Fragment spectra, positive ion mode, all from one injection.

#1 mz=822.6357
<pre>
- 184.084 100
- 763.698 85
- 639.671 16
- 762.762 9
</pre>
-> Best ion formula, uncertain: C48H89NO7P+. This scan alone may not settle the call. Much of the strong signal is not assigned to this ion. Retention time: 1304 s.

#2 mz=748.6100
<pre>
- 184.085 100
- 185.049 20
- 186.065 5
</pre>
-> Best ion formula, uncertain: C42H85NO7P+. What was isolated is the M+2 isotope of that ion. Retention time: 1302 s.

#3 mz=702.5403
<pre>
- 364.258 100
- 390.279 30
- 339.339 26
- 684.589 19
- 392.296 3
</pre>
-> Composition C39H77NO7P+; not identified further. This scan alone may not settle the call. Retention time: 1309 s.

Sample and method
Mass spectrometer: LTQ Velos ETD
Method: LC-MS/MS lipidomics, positive mode
Run type: pooled QC
Title: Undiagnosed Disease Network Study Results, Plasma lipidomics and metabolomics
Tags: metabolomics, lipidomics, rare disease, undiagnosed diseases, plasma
